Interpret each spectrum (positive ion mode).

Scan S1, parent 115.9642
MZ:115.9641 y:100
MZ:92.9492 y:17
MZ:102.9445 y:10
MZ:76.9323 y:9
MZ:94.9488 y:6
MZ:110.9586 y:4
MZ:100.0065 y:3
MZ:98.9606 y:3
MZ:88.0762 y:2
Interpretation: Likely inorganic or metal-containing ion. (p = 0.80). Elutes at 468 s.

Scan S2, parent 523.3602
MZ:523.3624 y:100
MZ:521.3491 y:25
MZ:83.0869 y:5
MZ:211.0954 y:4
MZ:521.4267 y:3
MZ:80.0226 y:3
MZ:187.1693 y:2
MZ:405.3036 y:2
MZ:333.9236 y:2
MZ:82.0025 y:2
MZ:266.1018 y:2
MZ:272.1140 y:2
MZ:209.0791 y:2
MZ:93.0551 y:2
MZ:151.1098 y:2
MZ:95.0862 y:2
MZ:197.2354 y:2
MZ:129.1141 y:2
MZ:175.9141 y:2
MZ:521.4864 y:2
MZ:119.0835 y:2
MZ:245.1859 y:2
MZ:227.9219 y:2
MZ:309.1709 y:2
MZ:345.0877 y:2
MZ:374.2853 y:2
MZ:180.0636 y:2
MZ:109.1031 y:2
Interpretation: Ion formula probably C28H52NaO7+. This scan alone may not settle the call. Elutes at 443 s.

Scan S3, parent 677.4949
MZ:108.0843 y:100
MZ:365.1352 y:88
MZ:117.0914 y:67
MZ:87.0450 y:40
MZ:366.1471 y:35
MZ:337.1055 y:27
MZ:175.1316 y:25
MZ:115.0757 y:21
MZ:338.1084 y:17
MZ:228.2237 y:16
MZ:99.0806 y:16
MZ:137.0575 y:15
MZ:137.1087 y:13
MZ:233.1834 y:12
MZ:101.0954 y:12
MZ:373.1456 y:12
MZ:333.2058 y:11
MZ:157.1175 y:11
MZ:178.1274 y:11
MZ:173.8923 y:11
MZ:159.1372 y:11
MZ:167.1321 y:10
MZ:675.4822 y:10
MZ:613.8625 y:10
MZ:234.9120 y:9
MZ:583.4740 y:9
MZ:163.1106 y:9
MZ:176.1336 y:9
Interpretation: Small ions: 117.0914 C6H13O2+, 115.0757 C6H11O2+, 99.0806 C6H11O+. Elutes at 471 s.

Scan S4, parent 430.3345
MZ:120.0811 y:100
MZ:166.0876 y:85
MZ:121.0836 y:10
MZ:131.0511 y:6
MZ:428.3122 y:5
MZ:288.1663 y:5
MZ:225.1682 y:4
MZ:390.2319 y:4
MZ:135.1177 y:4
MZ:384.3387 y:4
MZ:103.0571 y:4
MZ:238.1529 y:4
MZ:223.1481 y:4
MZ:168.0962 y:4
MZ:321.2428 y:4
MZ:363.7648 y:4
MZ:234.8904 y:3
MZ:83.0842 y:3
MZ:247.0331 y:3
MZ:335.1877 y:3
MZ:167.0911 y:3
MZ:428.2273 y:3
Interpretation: The ion is C27H44NO3+. This scan alone may not settle the call. (p = 0.96). Elutes at 439 s.

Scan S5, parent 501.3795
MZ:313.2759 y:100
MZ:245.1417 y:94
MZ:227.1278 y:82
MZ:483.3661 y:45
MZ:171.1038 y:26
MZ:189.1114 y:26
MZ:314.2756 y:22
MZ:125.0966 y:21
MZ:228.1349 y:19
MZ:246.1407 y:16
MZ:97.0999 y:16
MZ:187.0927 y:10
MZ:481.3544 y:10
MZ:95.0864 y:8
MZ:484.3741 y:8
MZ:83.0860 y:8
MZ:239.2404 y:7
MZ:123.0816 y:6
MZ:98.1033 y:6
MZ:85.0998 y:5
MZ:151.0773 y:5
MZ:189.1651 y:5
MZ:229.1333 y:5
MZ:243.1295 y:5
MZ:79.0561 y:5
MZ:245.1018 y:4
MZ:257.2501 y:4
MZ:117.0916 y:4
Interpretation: The ion is C28H53O7+. This scan alone may not settle the call. Elutes at 442 s.

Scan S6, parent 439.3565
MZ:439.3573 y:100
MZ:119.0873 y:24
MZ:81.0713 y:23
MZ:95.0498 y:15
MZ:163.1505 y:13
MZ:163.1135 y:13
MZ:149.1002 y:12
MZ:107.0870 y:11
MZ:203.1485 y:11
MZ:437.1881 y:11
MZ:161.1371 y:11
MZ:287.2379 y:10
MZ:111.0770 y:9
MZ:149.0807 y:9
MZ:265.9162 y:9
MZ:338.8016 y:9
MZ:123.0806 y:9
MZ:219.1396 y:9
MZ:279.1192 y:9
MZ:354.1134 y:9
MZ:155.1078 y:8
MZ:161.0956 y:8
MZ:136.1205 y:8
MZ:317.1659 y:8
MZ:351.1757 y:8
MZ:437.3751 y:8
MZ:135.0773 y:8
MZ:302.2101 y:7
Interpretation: Ion formula probably C30H47O2+. This scan alone may not settle the call. Elutes at 476 s.

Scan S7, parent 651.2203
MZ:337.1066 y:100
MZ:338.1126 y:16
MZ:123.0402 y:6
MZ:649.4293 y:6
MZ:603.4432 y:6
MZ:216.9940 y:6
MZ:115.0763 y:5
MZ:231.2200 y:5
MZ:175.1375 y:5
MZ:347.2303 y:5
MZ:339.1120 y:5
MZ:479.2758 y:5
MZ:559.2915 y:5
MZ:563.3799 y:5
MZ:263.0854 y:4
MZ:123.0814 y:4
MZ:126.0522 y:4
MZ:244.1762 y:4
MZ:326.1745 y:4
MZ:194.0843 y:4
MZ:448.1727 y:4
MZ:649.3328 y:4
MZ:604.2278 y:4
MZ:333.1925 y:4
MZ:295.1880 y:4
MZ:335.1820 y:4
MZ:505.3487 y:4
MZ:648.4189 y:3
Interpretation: The ion is C36H36NaO10+. This scan alone may not settle the call. (p = 0.96). Elutes at 447 s.

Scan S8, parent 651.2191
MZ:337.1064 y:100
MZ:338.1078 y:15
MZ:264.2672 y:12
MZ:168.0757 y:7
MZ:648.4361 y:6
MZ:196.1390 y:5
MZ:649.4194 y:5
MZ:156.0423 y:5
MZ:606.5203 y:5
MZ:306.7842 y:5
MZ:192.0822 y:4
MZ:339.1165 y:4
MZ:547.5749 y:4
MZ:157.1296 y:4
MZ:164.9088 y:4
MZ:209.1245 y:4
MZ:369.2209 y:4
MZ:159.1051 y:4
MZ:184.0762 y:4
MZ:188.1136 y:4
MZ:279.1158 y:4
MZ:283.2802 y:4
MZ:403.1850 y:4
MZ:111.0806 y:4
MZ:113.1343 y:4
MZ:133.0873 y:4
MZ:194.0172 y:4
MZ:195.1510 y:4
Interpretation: Ion formula probably C36H36NaO10+. This scan alone may not settle the call. (p = 0.89). Elutes at 480 s.

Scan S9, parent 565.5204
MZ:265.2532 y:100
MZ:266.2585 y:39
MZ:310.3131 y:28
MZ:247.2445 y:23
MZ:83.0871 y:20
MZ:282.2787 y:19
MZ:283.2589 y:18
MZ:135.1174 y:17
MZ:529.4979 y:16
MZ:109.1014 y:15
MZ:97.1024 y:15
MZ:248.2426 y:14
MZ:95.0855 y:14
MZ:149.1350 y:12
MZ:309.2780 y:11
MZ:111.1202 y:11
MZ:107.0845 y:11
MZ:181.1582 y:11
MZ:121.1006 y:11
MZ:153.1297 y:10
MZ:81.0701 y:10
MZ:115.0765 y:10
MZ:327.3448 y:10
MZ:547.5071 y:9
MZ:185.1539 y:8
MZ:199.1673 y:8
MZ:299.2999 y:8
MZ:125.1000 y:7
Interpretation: Neutral losses: 2 H2O to 529.4979. The ion is C36H69O4+. This scan alone may not settle the call. Elutes at 439 s.

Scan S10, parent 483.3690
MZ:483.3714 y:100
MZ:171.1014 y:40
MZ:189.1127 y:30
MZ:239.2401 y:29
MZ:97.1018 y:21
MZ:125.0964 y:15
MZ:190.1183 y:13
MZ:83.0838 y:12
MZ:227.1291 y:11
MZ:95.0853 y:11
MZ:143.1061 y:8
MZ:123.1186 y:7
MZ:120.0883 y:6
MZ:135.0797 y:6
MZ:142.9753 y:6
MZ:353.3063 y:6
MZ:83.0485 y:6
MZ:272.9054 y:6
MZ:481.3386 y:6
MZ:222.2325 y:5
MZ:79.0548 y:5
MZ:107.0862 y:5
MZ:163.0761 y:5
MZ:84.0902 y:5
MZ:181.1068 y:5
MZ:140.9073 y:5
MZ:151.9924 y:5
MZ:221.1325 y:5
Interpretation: Small ions: 125.0964 C8H13O+, 107.0862 C8H11+, 97.1018 C7H13+, 95.0853 C7H11+, 79.0548 C6H7+. Elutes at 445 s.

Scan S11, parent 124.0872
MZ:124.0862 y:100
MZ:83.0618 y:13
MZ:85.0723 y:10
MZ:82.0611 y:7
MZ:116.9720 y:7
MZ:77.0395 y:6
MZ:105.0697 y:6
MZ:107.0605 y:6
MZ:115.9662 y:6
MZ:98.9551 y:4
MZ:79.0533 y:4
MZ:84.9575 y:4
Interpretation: Neutral losses: NH3 to 107.0605. The ion is C6H10N3+. Elutes at 464 s.

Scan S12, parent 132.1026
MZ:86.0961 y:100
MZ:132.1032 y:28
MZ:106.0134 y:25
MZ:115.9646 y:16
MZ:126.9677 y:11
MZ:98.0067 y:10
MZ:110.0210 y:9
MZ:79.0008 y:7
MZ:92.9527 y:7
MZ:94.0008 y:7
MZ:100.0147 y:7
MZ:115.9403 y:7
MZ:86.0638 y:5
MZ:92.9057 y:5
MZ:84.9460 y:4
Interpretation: Neutral losses: CH2O2 to 86.0961. Ion C6H14NO2+, likely [M+H]+ of C6H13NO2; structure open. Class: Carboxylic acids and derivatives. This scan alone may not settle the call. (p = 0.93). Elutes at 450 s.
Candidates for C6H13NO2 [M+H]+, with the chance of each: Leucine, CC(C)CC(N)C(=O)O: 0.48; Isoleucine, CCC(C)C(N)C(=O)O: 0.06; not listed: 0.46

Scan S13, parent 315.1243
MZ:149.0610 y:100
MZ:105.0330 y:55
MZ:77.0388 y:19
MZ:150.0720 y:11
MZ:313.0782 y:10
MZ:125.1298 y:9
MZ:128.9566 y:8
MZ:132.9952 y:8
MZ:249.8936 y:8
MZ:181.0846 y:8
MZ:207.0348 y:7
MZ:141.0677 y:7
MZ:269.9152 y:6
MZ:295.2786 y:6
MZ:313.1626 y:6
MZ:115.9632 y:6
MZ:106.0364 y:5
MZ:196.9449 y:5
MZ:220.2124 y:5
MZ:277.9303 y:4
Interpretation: [M+H]+ of C18H18O5; a weak lead is Diethylene glycol dibenzoate, O=C(OCCOCCOC(=O)c1ccccc1)c1ccccc1 or something close to it. This scan alone may not settle the call. (p = 0.61). Elutes at 450 s.
Candidates for C18H18O5 [M+H]+, with the chance of each: Diethylene glycol dibenzoate, O=C(OCCOCCOC(=O)c1ccccc1)c1ccccc1: 0.36; not listed: 0.64

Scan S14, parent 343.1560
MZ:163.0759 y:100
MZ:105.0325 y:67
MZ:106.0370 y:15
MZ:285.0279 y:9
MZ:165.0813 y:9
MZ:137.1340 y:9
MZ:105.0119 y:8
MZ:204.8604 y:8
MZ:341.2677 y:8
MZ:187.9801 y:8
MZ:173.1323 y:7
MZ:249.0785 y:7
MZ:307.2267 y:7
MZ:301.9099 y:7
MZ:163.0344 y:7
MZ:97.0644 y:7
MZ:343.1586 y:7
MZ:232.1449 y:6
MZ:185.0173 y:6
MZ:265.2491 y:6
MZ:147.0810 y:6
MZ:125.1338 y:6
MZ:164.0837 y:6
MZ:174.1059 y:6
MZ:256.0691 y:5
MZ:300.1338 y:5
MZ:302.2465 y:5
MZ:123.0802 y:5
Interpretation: [M+H]+ of C20H22O5; a weak lead is Di(propylene glycol) dibenzoate, CC(COCC(C)OC(=O)c1ccccc1)OC(=O)c1ccccc1 or something close to it. (p = 0.61). Elutes at 464 s.
Candidates for C20H22O5 [M+H]+, with the chance of each: Di(propylene glycol) dibenzoate, CC(COCC(C)OC(=O)c1ccccc1)OC(=O)c1ccccc1: 0.43; 2-(2-benzoyloxypropoxy)propyl benzoate, CC(COC(=O)c1ccccc1)OCC(C)OC(=O)c1ccccc1: 0.22; 3-(3-benzoyloxypropoxy)propyl benzoate, O=C(OCCCOCCCOC(=O)c1ccccc1)c1ccccc1: 0.07; not listed: 0.28

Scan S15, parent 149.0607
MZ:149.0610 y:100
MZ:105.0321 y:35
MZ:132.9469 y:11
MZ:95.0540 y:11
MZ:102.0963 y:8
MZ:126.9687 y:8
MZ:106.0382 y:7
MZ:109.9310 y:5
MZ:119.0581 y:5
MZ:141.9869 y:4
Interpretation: The ion is C9H9O2+. This scan alone may not settle the call. Elutes at 448 s.

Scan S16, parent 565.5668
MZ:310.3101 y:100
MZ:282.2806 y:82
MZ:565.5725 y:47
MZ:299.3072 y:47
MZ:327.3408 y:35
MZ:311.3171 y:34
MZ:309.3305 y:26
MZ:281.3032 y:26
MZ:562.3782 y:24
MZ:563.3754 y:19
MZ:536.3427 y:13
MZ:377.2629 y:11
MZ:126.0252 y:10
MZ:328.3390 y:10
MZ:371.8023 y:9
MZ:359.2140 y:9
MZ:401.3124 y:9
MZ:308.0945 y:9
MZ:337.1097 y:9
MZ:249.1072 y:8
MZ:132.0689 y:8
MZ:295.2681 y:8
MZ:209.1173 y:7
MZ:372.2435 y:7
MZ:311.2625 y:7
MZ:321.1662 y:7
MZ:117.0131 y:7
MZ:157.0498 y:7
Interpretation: [M+H]+ of C36H72N2O2; a weak lead is N-[2-(hexadecanoylamino)ethyl]octadecanamide, CCCCCCCCCCCCCCCCCC(=O)NCCNC(=O)CCCCCCCCCCCCCCC or something close to it. This scan alone may not settle the call. (p = 0.68). Elutes at 467 s.
Candidates for C36H72N2O2 [M+H]+, with the chance of each: N-[2-(hexadecanoylamino)ethyl]octadecanamide, CCCCCCCCCCCCCCCCCC(=O)NCCNC(=O)CCCCCCCCCCCCCCC: 0.68; not listed: 0.32

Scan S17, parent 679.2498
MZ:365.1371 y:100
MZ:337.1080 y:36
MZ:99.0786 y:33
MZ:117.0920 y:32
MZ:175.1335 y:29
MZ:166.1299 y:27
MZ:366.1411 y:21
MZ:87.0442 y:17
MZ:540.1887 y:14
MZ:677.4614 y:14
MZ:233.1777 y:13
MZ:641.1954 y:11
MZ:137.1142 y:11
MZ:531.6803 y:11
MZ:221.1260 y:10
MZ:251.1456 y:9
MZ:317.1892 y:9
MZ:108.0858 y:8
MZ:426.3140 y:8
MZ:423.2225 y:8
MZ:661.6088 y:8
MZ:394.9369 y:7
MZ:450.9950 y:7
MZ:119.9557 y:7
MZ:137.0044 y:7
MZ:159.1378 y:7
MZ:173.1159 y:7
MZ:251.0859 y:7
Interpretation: Small ions: 117.0920 C6H13O2+, 87.0442 C4H7O2+. Elutes at 468 s.

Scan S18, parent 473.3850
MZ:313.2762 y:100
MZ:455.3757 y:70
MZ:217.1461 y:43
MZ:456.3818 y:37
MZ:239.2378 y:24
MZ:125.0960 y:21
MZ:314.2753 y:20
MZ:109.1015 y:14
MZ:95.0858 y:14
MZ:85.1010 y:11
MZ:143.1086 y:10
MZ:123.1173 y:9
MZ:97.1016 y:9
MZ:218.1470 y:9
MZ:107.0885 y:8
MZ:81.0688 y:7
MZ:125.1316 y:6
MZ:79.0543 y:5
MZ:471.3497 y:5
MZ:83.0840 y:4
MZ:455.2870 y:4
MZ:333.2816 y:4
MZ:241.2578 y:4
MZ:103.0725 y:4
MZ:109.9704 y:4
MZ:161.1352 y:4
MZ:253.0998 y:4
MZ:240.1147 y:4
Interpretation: Neutral losses: H2O to 455.3757. Main product ions: 455.3757 C27H51O5+, 239.2378 C16H31O+, 125.0960 C8H13O+. The ion is C27H53O6+. Class: Glycerolipids. (p = 1.00). Elutes at 448 s.

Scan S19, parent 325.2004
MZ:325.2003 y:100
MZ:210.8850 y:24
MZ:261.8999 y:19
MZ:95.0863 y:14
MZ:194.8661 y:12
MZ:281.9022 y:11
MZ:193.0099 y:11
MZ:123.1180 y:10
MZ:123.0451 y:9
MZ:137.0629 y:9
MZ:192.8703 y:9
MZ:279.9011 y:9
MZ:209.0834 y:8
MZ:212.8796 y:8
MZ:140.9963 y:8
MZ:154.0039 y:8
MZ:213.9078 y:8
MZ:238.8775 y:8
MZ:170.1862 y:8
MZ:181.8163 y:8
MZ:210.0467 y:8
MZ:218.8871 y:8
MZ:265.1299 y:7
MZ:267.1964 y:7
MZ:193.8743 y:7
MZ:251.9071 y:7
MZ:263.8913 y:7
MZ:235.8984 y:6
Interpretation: Small ions: 123.0451 C7H7O2+, 95.0863 C7H11+. Elutes at 470 s.

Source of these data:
Organism or sample type: Homo sapiens
MS platform: maXis
Treatment: antibiotic use within <1 week
Material: stool
Clinical group: vaginal birth
Extract: 90% EtOH
Data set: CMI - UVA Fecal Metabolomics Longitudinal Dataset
Tags: CMI, GNPS, Fecal, Metabolomics
